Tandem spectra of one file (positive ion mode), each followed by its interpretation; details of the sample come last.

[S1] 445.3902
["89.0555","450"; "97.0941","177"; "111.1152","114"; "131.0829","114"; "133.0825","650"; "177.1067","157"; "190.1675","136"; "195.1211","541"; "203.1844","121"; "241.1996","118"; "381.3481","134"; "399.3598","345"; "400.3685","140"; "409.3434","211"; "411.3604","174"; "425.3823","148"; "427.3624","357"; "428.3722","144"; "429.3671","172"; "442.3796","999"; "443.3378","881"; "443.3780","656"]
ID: Tentative composition C26H53O5+. This scan alone may not settle the call. Some main peaks are unassigned, so the spectrum may be mixed. Elutes at 5.8 min.

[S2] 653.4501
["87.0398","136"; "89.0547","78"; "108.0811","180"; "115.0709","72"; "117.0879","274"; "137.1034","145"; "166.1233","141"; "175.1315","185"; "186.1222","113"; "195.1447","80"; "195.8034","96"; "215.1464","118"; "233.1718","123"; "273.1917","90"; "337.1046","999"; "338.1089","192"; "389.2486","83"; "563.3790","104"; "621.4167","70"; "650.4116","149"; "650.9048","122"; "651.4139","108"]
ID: Fragments with one fitting formula: 166.1233 C10H16NO+, 108.0811 C7H10N+. Elutes at 5.8 min.

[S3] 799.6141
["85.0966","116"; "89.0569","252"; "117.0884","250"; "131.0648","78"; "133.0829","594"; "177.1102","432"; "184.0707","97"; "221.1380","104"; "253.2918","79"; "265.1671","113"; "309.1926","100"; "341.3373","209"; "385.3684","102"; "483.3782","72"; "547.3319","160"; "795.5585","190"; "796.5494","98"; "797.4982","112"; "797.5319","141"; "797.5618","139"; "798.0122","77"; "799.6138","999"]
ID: Tentative composition C42H87O13+. This ion alone may not settle the call. Elutes at 6.0 min.

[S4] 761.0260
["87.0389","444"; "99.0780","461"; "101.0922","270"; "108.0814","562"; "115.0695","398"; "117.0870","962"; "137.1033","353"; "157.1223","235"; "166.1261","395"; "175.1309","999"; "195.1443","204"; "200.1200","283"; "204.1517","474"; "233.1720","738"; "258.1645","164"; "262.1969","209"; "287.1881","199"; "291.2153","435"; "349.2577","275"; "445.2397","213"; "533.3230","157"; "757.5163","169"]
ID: Fragments with one fitting formula: 108.0814 C7H10N+. Elutes at 6.3 min.

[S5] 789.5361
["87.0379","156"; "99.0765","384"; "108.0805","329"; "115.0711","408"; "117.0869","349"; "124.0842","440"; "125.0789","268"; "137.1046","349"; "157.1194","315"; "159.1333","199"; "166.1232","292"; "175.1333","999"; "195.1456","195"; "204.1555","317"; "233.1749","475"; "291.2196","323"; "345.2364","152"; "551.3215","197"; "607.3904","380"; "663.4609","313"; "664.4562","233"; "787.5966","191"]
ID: Tentative composition C46H78O8P+. This ion alone may not settle the call. Some main peaks are unassigned, so the spectrum may be mixed. Elutes at 6.5 min.

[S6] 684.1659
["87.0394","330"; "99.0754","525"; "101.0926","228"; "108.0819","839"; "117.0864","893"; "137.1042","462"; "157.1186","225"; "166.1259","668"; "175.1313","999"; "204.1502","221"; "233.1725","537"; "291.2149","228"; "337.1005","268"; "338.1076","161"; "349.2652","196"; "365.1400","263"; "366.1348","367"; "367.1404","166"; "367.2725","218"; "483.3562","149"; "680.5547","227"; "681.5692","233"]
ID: Fragments with one fitting formula: 108.0819 C7H10N+. Elutes at 6.6 min.

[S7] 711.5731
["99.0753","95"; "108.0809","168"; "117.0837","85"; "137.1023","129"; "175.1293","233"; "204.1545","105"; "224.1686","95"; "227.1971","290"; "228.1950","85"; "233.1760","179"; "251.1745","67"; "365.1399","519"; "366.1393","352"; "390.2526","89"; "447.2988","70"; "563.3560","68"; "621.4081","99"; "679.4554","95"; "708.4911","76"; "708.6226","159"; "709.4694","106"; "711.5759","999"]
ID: Tentative composition C42H79O8+. This ion alone may not settle the call. Elutes at 6.9 min.

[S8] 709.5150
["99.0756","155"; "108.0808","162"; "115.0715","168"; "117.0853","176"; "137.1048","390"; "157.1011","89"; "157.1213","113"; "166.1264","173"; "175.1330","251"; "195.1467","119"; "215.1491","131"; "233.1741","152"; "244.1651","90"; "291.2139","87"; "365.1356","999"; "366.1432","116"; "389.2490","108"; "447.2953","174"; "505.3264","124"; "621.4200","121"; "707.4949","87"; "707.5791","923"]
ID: Fragments with one fitting formula: 157.1011 C12H13+, 108.0808 C7H10N+. Elutes at 7.2 min.

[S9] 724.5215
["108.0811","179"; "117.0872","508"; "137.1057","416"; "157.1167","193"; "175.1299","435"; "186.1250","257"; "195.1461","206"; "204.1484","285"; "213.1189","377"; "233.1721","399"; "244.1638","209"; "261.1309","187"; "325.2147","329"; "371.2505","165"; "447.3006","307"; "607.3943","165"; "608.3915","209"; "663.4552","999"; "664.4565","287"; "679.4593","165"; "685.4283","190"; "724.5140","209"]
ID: Mass differences fit C2H7N to 679.4593. Fragments with one fitting formula: 108.0811 C7H10N+. Elutes at 7.3 min.

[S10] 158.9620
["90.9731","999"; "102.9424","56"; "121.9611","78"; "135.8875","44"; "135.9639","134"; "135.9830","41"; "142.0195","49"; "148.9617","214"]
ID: Reads as inorganic or metal-containing ion. Elutes at 7.5 min.

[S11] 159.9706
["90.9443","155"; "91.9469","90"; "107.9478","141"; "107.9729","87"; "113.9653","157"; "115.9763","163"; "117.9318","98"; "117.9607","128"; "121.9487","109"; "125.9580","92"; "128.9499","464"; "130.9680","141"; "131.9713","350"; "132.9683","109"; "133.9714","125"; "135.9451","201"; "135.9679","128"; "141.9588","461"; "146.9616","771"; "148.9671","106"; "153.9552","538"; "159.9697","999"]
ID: Reads as inorganic or metal-containing ion. This scan alone may not settle the call. Elutes at 7.6 min.

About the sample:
Organism: Homo sapiens
MS platform: maXis
Study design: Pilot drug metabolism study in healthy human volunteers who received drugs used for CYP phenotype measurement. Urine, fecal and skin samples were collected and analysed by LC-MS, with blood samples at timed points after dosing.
Clinical group: healthy
Material: skin
Project: DrugMetabolism
